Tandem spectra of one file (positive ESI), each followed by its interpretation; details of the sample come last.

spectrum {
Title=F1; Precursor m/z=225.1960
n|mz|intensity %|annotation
1|88.9356|2|
2|100.1119|5|C6H14N+
3|102.1277|12|C6H16N+
4|225.1962|100|C13H25N2O+ precursor
}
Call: Likely formula C13H24N2O ([M+H]+, ion C13H25N2O+). Confidence 0.71. Observed at 1.5 min. Collision energy 21.
Ranked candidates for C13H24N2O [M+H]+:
Dicyclohexylurea, O=C(NC1CCCCC1)NC1CCCCC1: 41%
not listed: 59%

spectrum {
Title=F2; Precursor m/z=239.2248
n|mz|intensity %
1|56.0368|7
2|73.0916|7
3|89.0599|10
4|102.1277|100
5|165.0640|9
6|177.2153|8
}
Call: Unassigned. Observed at 1.4 min. Collision energy 21.

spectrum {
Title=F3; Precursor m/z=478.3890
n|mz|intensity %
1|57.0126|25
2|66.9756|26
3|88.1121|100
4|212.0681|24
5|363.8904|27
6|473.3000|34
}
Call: Best ion formula, uncertain: C29H52NO4+. Some main peaks are unassigned, so the spectrum may be mixed. Observed at 1.5 min. Collision energy 21.

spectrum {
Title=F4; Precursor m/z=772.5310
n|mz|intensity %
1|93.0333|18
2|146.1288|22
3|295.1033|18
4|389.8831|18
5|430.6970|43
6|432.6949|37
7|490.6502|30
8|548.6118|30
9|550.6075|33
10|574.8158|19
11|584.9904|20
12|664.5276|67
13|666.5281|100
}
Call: Unassigned. Observed at 1.5 min. Collision energy 21.

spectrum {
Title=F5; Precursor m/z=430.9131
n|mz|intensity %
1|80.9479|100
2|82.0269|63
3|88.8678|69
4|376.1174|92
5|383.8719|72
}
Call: Likely inorganic or metal-containing ion. Confidence 0.65. Observed at 1.4 min. Collision energy 21.

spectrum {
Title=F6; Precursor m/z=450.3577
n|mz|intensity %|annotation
1|60.0808|100|C3H10N+
2|68.0633|10|
3|119.0376|11|
4|128.8699|12|
5|450.3541|13|C27H48NO4+ precursor
}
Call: Best ion formula, uncertain: C27H48NO4+. This scan alone may not settle the call. Confidence 0.87. Observed at 1.5 min. Collision energy 21.

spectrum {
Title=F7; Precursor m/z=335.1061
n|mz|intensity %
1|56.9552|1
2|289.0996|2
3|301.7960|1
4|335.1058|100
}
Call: Ion formula C16H19N2O4S+; adduct and structure open. This scan alone may not settle the call. Observed at 1.5 min. Collision energy 21.

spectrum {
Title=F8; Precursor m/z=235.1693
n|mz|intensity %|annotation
1|57.0700|1|C4H9+
2|76.0232|1|
3|179.1067|2|C11H15O2+ loss of C4H8
4|231.9315|1|
5|235.1692|100|C15H23O2+ precursor
}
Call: Likely formula C15H22O2 ([M+H]+, ion C15H23O2+). Confidence 0.71. Observed at 1.5 min. Collision energy 21.
Ranked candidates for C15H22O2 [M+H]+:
3,5-Di-tert-butylsalicylaldehyde, CC(C)(C)c1cc(C=O)c(O)c(C(C)(C)C)c1: 28%
3,5-Ditert-butyl-4-hydroxybenzaldehyde, CC(C)(C)c1cc(C=O)cc(C(C)(C)C)c1O: 12%
butan-2-yl 4-tert-butylbenzoate, CCC(C)OC(=O)c1ccc(C(C)(C)C)cc1: 5%
not listed: 55%

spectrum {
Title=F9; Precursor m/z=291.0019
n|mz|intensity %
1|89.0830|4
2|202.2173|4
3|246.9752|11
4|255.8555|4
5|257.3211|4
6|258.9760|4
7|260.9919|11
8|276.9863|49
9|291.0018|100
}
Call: Likely inorganic or metal-containing ion. Confidence 0.80. Observed at 1.6 min. Collision energy 21.

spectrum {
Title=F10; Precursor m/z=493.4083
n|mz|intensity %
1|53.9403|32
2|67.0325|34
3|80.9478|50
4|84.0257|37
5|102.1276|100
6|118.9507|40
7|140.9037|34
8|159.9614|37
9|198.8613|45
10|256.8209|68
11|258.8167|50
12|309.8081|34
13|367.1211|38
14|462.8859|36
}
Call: Best ion formula, uncertain: C30H54NO4+. What was isolated is the M+1 isotope of that ion. Observed at 1.6 min. Collision energy 21.

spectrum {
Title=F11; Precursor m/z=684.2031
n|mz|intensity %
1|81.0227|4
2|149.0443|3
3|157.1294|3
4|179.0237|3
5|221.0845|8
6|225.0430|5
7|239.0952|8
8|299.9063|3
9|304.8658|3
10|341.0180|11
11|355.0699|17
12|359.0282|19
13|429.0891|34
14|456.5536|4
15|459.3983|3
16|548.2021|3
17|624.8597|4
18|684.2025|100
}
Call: Likely siloxane background ion. Confidence 0.95. Observed at 1.5 min. Collision energy 21.

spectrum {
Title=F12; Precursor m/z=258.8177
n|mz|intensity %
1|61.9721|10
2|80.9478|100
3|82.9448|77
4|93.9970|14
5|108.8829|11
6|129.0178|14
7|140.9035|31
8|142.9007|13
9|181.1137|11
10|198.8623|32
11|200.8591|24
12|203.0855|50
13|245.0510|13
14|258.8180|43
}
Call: Likely inorganic or metal-containing ion. Confidence 0.80. Observed at 1.5 min. Collision energy 21.

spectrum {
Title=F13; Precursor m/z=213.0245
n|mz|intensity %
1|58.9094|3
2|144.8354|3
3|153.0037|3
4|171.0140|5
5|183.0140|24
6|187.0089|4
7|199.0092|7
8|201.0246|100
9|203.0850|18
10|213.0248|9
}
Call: Precursor loses CH2O to 183.0140. Tentative formulas, best first: C6H13O4S2+ (score 0.56, explains 76%); C9H10ClN2S+ (score 0.23, explains 47%). Top candidate: [M+H]+ of C6H12O4S2. If C6H13O4S2+: main product ions: 199.0092 C5H11O4S2+, 183.0140 C5H11O3S2+, 171.0140 C4H11O3S2+. Observed at 1.6 min. Collision energy 21.

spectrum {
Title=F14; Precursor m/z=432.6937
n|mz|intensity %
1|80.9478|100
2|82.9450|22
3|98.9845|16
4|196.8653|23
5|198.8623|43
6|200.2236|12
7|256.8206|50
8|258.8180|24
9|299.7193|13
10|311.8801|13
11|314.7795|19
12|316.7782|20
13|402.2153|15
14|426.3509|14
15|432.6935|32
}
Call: Likely inorganic or metal-containing ion. Confidence 0.80. Observed at 1.5 min. Collision energy 21.

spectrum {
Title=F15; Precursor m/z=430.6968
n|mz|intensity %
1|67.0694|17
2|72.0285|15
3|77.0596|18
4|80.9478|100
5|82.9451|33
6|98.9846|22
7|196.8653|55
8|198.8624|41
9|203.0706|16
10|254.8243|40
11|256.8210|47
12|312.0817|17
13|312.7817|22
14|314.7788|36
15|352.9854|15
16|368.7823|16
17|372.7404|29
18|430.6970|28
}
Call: Likely inorganic or metal-containing ion. Confidence 0.80. Observed at 1.6 min. Collision energy 21.

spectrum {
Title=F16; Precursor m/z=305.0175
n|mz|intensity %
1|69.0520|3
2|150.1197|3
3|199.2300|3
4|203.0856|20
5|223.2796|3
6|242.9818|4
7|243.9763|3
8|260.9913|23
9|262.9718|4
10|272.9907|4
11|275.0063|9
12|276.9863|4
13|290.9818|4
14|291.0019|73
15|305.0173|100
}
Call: Likely metal adduct ion. Confidence 0.82. Observed at 1.6 min. Collision energy 21.

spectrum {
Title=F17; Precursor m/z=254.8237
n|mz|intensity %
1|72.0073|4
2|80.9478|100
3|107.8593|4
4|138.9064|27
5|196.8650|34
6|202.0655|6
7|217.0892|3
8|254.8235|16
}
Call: Probably not a sample metabolite as such: salt cluster ion, Cl4Na5+. Confidence 0.97. Observed at 1.6 min. Collision energy 21.

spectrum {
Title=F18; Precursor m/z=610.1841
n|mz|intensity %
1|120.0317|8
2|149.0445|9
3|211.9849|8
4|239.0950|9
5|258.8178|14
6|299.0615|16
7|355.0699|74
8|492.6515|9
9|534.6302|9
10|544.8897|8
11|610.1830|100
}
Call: Likely siloxane background ion. This scan alone may not settle the call. Confidence 0.93. Observed at 1.4 min. Collision energy 21.

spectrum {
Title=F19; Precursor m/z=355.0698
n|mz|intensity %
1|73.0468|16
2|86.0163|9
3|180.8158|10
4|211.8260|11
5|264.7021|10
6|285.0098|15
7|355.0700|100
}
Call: Likely siloxane background ion. This scan alone may not settle the call. Confidence 0.93. Observed at 1.4 min. Collision energy 21.

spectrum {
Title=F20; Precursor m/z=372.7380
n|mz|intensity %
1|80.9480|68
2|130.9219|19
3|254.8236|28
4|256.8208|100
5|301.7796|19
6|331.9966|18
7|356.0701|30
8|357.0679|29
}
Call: Likely inorganic or metal-containing ion. Confidence 0.80. Observed at 1.5 min. Collision energy 21.

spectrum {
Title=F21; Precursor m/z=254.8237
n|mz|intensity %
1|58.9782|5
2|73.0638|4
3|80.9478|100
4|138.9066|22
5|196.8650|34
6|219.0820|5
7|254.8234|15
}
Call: Probably not a sample metabolite as such: salt cluster ion, Cl4Na5+. Confidence 0.97. Observed at 1.4 min. Collision energy 21.

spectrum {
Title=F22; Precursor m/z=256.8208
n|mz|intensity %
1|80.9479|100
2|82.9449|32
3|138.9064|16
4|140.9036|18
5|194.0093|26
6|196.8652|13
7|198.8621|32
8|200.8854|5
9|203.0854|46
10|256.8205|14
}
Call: Likely inorganic or metal-containing ion. Confidence 0.80. The spectrum may be mixed. Observed at 1.4 min. Collision energy 21.

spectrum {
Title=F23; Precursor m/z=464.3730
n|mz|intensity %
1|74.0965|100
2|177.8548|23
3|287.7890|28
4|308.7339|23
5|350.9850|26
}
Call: Best ion formula, uncertain: C28H50NO4+. Some main peaks are unassigned, so the spectrum may be mixed. Observed at 1.6 min. Collision energy 21.

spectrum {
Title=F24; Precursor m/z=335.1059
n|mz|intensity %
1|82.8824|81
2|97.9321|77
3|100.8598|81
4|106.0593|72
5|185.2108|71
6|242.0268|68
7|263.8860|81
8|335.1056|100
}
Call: Ion formula C16H19N2O4S+; adduct and structure open. This scan alone may not settle the call. Some main peaks are unassigned, so the spectrum may be mixed. Observed at 1.5 min. Collision energy 21.

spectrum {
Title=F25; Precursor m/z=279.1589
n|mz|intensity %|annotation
1|57.0699|21|C4H9+
2|71.0855|10|C5H11+
3|76.9011|8|
4|149.0234|100|C8H5O3+
5|155.1822|9|
6|167.0341|43|C8H7O4+
7|203.0854|43|
8|251.0703|15|
9|273.9610|8|
10|279.1589|17|C16H23O4+ precursor
}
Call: [M+H]+ of C16H22O4; best candidate, uncertain: MEHP, CCCCC(CC)COC(=O)c1ccccc1C(=O)O. Confidence 0.64. Observed at 1.6 min. Collision energy 21.
Ranked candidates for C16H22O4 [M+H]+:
MEHP, CCCCC(CC)COC(=O)c1ccccc1C(=O)O: 64%
Octyl hydrogen phthalate, CCCCCCCCOC(=O)c1ccccc1C(=O)O: 4%
not listed: 32%

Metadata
Species: Homo sapiens; human cytomegalovirus
Acquired on: Thermo Orbitrap Exploris 240
Study design: Human foreskin fibroblasts infected with HCMV were treated with the viral DNA synthesis inhibitor phosphonoacetic acid or water vehicle. The study tests whether late viral gene expression is required for the increase in phosphatidylcholine lipids seen in infection.
Method: positive mode, reversed phase C18
Strain: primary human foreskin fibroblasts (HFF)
Dose: 100 ug/mL
Time: 72 hours post infection
Material: cultured primary fibroblast cells
Treatment: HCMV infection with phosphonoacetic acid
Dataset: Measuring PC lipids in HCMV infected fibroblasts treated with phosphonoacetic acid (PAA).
